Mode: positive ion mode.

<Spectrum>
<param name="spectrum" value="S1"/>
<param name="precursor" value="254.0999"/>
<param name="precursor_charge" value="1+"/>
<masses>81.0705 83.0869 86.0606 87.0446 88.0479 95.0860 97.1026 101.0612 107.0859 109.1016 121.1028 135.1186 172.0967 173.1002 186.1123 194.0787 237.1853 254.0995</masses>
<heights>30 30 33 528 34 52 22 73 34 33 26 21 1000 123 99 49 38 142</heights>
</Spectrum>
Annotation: Tentatively 2-[acetyl(2-acetyloxyethyl)amino]ethyl acetate, CC(=O)OCCN(CCOC(C)=O)C(C)=O (C10H17NO5, [M+Na]+). Class: Carboxylic acids and derivatives. (p = 0.63). Retention 306 s.
Assigned peaks: 254.0995 precursor | 194.0787 C8H13NNaO3+ loss of C2H4O2 | 186.1123 C9H16NO3+ loss of CHNaO2 | 172.0967 C8H14NO3+ loss of C2H3NaO2 | 95.0860 C7H11+ | 87.0446 C4H7O2+
Possible structures for C10H17NO5 [M+Na]+ (probability): 63% 2-[acetyl(2-acetyloxyethyl)amino]ethyl acetate, CC(=O)OCCN(CCOC(C)=O)C(C)=O | 37% none of these

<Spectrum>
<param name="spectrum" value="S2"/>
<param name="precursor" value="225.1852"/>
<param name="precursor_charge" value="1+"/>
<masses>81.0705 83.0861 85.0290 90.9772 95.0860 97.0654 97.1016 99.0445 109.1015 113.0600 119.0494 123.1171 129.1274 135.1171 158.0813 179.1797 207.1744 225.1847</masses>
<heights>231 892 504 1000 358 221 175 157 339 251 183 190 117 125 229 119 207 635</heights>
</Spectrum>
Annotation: Ion formula C14H25O2+; adduct and structure open. (p = 0.99). Retention 319 s.
Assigned peaks: 225.1847 precursor | 207.1744 C14H23O+ loss of H2O | 179.1797 C13H23+ loss of CH2O2 | 135.1171 C10H15+ loss of C4H10O2 | 129.1274 C8H17O+ loss of C6H8O | 123.1171 C9H15+ | 113.0600 C6H9O2+ | 109.1015 C8H13+ | 99.0445 C5H7O2+ | 97.1016 C7H13+ | 97.0654 C6H9O+ | 95.0860 C7H11+ | 85.0290 C4H5O2+ | 83.0861 C6H11+ | 81.0705 C6H9+

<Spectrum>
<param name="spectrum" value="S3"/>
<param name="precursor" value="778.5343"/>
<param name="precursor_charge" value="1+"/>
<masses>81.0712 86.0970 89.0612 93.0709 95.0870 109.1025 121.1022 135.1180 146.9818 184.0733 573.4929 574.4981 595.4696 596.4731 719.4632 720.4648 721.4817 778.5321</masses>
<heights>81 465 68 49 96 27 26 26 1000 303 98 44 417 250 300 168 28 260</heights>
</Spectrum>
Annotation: Best ion formula, uncertain: C44H77NO8P+. (p = 0.54). Retention 329 s.
Assigned peaks: 778.5321 precursor | 720.4648 C40H67NO8P+ loss of C4H10 | 719.4632 C41H68O8P+ loss of C3H9N | 184.0733 C5H15NO4P+ | 93.0709 C7H9+ | 86.0970 C5H12N+ | 81.0712 C6H9+

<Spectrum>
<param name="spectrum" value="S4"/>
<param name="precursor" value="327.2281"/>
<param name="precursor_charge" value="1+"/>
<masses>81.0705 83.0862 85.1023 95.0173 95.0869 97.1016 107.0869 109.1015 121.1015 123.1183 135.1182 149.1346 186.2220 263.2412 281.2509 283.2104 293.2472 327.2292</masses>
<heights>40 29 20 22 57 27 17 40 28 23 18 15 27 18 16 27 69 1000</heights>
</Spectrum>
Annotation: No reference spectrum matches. No formula scored well. Fragments with one fitting formula: 135.1182 C10H15+, 123.1183 C9H15+, 121.1015 C9H13+, 109.1015 C8H13+, 107.0869 C8H11+, 97.1016 C7H13+, 85.1023 C6H13+, 83.0862 C6H11+, 81.0705 C6H9+. Retention 335 s.

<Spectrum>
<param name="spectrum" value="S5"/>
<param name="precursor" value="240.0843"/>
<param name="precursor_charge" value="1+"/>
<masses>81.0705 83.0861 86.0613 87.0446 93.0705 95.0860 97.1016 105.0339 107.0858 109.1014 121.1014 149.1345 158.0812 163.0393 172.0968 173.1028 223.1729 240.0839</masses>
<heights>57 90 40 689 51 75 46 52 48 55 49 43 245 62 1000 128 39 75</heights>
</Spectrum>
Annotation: Ion C9H15NNaO5+, likely [M+Na]+ of C9H15NO5; structure open. This ion alone may not settle the call. (p = 0.90). Retention 301 s.
Assigned peaks: 240.0839 precursor | 172.0968 C8H14NO3+ loss of CHNaO2 | 163.0393 C9H7O3+ loss of H8NNaO2 | 158.0812 C7H12NO3+ loss of C2H3NaO2 | 109.1014 C8H13+ | 107.0858 C8H11+ | 105.0339 C7H5O+ | 97.1016 C7H13+ | 95.0860 C7H11+ | 93.0705 C7H9+ | 87.0446 C4H7O2+ | 83.0861 C6H11+ | 81.0705 C6H9+

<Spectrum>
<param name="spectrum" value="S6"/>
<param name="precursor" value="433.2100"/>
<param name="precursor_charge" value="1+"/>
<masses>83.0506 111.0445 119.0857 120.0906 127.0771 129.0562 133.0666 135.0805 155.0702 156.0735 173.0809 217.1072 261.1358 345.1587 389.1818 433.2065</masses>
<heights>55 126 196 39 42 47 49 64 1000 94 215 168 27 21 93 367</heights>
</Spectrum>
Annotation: Tentatively 1,4,7,14,17,20-hexaoxacyclohexacosane-8,13,21,26-tetrone, O=C1CCCCC(=O)OCCOCCOC(=O)CCCCC(=O)OCCOCCO1 (C20H32O10, [M+H]+). (p = 0.65). Retention 305 s.
Assigned peaks: 433.2065 precursor | 389.1818 C18H29O9+ loss of C2H4O | 217.1072 C10H17O5+ | 173.0809 C8H13O4+ | 155.0702 C8H11O3+ | 135.0805 C9H11O+ | 119.0857 C9H11+ | 111.0445 C6H7O2+
Possible structures for C20H32O10 [M+H]+ (probability): 65% 1,4,7,14,17,20-hexaoxacyclohexacosane-8,13,21,26-tetrone, O=C1CCCCC(=O)OCCOCCOC(=O)CCCCC(=O)OCCOCCO1 | 35% none of these

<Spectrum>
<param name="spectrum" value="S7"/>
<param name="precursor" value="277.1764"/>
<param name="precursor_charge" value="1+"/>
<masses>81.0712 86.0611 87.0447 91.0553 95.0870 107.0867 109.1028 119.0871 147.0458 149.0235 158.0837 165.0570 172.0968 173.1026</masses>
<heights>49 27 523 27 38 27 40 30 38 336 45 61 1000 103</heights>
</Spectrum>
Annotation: Best ion formula, uncertain: C12H25N2O5+. A better scan would help confirm this. (p = 0.87). Retention 311 s.
Assigned peaks: 172.0968 C8H14NO3+ | 149.0235 C8H5O3+ | 87.0447 C4H7O2+ | 81.0712 C6H9+

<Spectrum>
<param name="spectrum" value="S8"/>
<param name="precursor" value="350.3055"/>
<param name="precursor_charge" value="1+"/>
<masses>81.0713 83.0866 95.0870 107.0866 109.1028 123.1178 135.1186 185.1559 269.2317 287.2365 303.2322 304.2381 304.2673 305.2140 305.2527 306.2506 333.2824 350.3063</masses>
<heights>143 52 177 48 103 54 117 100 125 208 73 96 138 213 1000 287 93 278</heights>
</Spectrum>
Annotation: Ion C22H40NO2+, likely [M+NH4]+ of C22H36O2; structure open. Some main peaks are unassigned, so the spectrum may be mixed. Retention 330 s.

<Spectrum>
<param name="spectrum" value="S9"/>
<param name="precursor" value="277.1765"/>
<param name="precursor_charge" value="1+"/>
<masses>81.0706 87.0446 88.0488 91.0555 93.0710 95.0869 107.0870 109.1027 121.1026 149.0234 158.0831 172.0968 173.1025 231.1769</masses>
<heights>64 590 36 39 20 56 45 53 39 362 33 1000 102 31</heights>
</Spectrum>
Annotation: Best ion formula, uncertain: C12H25N2O5+. (p = 0.90). Retention 318 s.
Assigned peaks: 172.0968 C8H14NO3+ | 149.0234 C8H5O3+ | 87.0446 C4H7O2+ | 81.0706 C6H9+

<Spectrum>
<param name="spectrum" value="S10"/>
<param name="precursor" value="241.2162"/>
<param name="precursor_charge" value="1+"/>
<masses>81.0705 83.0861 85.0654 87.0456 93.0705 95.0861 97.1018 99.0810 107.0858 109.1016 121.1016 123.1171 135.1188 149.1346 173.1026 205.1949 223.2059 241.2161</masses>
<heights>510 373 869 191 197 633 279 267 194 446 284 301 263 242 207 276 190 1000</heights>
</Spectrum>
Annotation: Ion C15H29O2+, likely [M+H]+ of C15H28O2; structure open. (p = 0.86). Retention 321 s.
Assigned peaks: 241.2161 precursor | 223.2059 C15H27O+ loss of H2O | 205.1949 C15H25+ loss of 2 H2O | 123.1171 C9H15+ | 121.1016 C9H13+ | 109.1016 C8H13+ | 107.0858 C8H11+ | 99.0810 C6H11O+ | 97.1018 C7H13+ | 95.0861 C7H11+ | 93.0705 C7H9+ | 85.0654 C5H9O+ | 83.0861 C6H11+ | 81.0705 C6H9+

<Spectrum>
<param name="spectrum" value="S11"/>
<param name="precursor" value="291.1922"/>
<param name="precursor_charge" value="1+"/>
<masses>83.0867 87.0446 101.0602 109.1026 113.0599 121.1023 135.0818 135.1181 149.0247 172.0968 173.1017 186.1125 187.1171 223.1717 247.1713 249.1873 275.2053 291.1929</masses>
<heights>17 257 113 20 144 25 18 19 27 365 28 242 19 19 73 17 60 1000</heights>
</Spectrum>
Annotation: Best ion formula, uncertain: C16H28NaO3+. Possibly formed in the source. Retention 308 s.

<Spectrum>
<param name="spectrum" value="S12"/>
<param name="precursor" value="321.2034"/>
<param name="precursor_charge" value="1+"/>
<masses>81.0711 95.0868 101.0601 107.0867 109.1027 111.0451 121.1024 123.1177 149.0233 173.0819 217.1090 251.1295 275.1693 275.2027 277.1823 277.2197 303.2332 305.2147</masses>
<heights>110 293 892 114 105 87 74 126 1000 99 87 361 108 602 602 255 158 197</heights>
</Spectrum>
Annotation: Best ion formula, uncertain: C19H29O4+. (p = 0.74). Retention 309 s.
Assigned peaks: 277.1823 C17H25O3+ loss of C2H4O | 275.2027 C18H27O2+ loss of CH2O2 | 251.1295 C14H19O4+ loss of C5H10 | 173.0819 C8H13O4+ | 149.0233 C8H5O3+ | 123.1177 C9H15+ | 121.1024 C9H13+ | 111.0451 C6H7O2+ | 107.0867 C8H11+ | 101.0601 C5H9O2+ | 95.0868 C7H11+ | 81.0711 C6H9+

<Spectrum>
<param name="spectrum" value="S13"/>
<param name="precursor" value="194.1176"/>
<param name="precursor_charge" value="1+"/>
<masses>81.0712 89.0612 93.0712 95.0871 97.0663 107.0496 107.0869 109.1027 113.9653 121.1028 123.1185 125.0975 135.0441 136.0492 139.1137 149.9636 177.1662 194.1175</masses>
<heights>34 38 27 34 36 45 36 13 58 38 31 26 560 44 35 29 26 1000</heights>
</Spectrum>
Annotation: Ion formula C11H16NO2+; adduct and structure open. A better scan would help confirm this. (p = 0.91). Retention 313 s.
Assigned peaks: 194.1175 precursor | 135.0441 C8H7O2+ loss of C3H9N | 125.0975 C8H13O+ loss of C3H3NO | 107.0869 C8H11+ loss of C3H5NO2 | 107.0496 C7H7O+ loss of C4H9NO | 93.0712 C7H9+ | 81.0712 C6H9+

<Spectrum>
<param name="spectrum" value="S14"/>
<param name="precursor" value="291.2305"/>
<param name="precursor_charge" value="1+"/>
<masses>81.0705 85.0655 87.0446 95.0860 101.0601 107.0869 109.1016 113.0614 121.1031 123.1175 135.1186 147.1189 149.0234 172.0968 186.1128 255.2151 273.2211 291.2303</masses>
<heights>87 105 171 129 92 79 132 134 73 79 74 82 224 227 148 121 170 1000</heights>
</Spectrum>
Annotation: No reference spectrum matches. No formula scored well. Neutral losses: H2O to 273.2211. Fragments with one fitting formula: 123.1175 C9H15+, 109.1016 C8H13+, 95.0860 C7H11+, 87.0446 C4H7O2+, 85.0655 C5H9O+, 81.0705 C6H9+. Retention 329 s.

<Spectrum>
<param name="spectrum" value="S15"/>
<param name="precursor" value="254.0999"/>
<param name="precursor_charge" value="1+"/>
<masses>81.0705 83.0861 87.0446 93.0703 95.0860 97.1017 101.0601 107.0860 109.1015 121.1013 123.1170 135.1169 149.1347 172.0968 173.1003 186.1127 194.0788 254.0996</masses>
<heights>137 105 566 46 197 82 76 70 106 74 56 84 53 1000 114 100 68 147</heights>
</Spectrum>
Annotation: [M+Na]+ of C10H17NO5; a weak lead is 2-[acetyl(2-acetyloxyethyl)amino]ethyl acetate, CC(=O)OCCN(CCOC(C)=O)C(C)=O or something close to it. (p = 0.51). Retention 312 s.
Assigned peaks: 254.0996 precursor | 194.0788 C8H13NNaO3+ loss of C2H4O2 | 186.1127 C9H16NO3+ loss of CHNaO2 | 172.0968 C8H14NO3+ loss of C2H3NaO2 | 123.1170 C9H15+ | 121.1013 C9H13+ | 109.1015 C8H13+ | 107.0860 C8H11+ | 101.0601 C5H9O2+ | 97.1017 C7H13+ | 95.0860 C7H11+ | 93.0703 C7H9+ | 87.0446 C4H7O2+ | 83.0861 C6H11+ | 81.0705 C6H9+
Possible structures for C10H17NO5 [M+Na]+ (probability): 38% 2-[acetyl(2-acetyloxyethyl)amino]ethyl acetate, CC(=O)OCCN(CCOC(C)=O)C(C)=O | 62% none of these

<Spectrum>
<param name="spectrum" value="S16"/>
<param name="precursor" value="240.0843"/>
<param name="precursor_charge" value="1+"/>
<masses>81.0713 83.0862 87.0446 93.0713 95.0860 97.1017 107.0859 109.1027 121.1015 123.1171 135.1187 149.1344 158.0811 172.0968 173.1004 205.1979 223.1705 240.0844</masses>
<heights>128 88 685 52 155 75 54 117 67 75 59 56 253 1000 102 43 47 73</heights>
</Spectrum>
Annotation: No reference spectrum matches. No formula scored well. Fragments with one fitting formula: 87.0446 C4H7O2+, 83.0862 C6H11+. Retention 313 s.

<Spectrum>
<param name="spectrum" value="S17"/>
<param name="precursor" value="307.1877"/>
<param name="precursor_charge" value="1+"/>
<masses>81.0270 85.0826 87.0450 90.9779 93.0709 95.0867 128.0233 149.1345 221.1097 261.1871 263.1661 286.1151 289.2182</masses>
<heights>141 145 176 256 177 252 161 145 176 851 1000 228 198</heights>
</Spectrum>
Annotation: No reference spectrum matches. No formula scored well. Fragments with one fitting formula: 95.0867 C7H11+, 93.0709 C7H9+, 87.0450 C4H7O2+. Retention 302 s.

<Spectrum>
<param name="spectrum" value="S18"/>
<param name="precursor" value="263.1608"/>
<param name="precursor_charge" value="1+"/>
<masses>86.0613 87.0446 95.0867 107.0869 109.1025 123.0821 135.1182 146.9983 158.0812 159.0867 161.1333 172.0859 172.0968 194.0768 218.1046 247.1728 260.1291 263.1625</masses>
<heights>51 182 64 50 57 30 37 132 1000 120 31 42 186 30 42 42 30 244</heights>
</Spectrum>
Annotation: Best ion formula, uncertain: C11H23N2O5+. A better scan would help confirm this. (p = 0.77). Retention 301 s.
Assigned peaks: 263.1625 precursor | 172.0968 C8H14NO3+ loss of C3H9NO2 | 158.0812 C7H12NO3+ | 109.1025 C8H13+ | 107.0869 C8H11+ | 95.0867 C7H11+ | 87.0446 C4H7O2+ | 86.0613 C4H8NO+

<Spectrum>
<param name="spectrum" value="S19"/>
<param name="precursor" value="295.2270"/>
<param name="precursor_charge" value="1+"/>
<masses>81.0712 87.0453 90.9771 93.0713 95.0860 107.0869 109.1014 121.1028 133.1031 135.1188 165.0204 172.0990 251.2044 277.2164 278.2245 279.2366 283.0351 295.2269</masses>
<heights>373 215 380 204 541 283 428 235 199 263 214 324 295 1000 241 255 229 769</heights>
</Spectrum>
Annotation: Ion formula C18H31O3+; adduct and structure open. A better scan would help confirm this. (p = 0.98). Retention 306 s.
Assigned peaks: 295.2269 precursor | 278.2245 C18H30O2+• | 277.2164 C18H29O2+ loss of H2O | 109.1014 C8H13+ | 107.0869 C8H11+ | 95.0860 C7H11+ | 87.0453 C4H7O2+

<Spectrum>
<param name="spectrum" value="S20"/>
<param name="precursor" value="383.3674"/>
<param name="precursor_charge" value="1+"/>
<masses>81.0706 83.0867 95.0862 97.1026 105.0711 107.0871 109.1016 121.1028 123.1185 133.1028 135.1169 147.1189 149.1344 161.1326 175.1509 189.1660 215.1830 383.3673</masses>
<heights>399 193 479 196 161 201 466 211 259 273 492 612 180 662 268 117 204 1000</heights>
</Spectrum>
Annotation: Ion formula C28H47+; adduct and structure open. Class: Steroids and steroid derivatives. A better scan would help confirm this. (p = 0.95). Retention 300 s.
Assigned peaks: 383.3673 precursor | 161.1326 C12H17+ | 135.1169 C10H15+ | 109.1016 C8H13+ | 105.0711 C8H9+ | 95.0862 C7H11+ | 83.0867 C6H11+ | 81.0706 C6H9+
Possible structures (probability): 10% Campesterol, CC(C)C(C)CCC(C)C1CCC2C3CC=C4CC(O)CCC4(C)C3CCC12C as [M+H-H2O]+ | 5% 6alpha-hydroxycampestanol, CC(C)C(C)CCC(C)C1CCC2C3CC(O)C4CC(O)CCC4(C)C3CCC12C as [M+H-2H2O]+ | 3% CC1=CCC2(C)C(=CCC3C2CCC2(C)C(C(C)CCCC(C)C)CCC32)C1 as [M+H]+ | 82% none of these

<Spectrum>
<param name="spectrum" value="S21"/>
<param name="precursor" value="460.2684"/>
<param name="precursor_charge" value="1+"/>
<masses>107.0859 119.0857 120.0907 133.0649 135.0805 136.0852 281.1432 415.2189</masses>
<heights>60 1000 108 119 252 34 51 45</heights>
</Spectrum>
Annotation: Ion C26H38NO6+, likely [M+NH4]+ of C26H34O6; structure open. A better scan would help confirm this. (p = 0.75). Retention 305 s.
Assigned peaks: 135.0805 C9H11O+ | 133.0649 C9H9O+ | 119.0857 C9H11+ | 107.0859 C8H11+

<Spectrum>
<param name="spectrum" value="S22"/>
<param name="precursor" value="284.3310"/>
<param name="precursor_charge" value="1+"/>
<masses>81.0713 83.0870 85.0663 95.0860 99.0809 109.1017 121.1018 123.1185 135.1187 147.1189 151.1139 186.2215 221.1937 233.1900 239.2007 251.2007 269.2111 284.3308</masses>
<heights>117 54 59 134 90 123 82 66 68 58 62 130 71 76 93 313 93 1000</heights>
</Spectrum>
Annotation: Best ion formula, uncertain: C19H42N+. A better scan would help confirm this. Retention 311 s.

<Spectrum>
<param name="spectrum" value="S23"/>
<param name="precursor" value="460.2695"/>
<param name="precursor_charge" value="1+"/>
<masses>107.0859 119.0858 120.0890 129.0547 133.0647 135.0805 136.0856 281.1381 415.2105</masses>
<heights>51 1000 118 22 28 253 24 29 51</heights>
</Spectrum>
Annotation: Ion C26H38NO6+, likely [M+NH4]+ of C26H34O6; structure open. A better scan would help confirm this. (p = 0.73). Retention 300 s.
Assigned peaks: 415.2105 C24H31O6+ loss of C2H7N | 135.0805 C9H11O+ | 119.0858 C9H11+ | 107.0859 C8H11+

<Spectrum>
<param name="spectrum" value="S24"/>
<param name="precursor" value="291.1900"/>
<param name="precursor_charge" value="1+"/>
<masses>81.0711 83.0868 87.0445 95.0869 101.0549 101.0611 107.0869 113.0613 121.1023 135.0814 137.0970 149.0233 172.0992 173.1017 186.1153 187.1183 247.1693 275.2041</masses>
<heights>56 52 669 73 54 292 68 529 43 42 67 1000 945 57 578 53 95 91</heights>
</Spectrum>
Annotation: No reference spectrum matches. No formula scored well. Fragments with one fitting formula: 107.0869 C8H11+, 95.0869 C7H11+, 87.0445 C4H7O2+, 83.0868 C6H11+, 81.0711 C6H9+. Retention 302 s.

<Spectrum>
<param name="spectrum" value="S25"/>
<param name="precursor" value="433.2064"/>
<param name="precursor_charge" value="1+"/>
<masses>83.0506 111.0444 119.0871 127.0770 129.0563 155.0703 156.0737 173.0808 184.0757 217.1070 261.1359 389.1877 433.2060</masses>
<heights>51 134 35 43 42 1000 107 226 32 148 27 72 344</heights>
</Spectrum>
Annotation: Tentatively 1,4,7,14,17,20-hexaoxacyclohexacosane-8,13,21,26-tetrone, O=C1CCCCC(=O)OCCOCCOC(=O)CCCCC(=O)OCCOCCO1 (C20H32O10, [M+H]+). (p = 0.67). Retention 317 s.
Assigned peaks: 433.2060 precursor | 217.1070 C10H17O5+ | 173.0808 C8H13O4+ | 155.0703 C8H11O3+ | 111.0444 C6H7O2+
Possible structures for C20H32O10 [M+H]+ (probability): 67% 1,4,7,14,17,20-hexaoxacyclohexacosane-8,13,21,26-tetrone, O=C1CCCCC(=O)OCCOCCOC(=O)CCCCC(=O)OCCOCCO1 | 33% none of these

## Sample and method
Instrument: Q-Exactive
Sample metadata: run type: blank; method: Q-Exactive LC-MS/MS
Project: 3D-Maize I
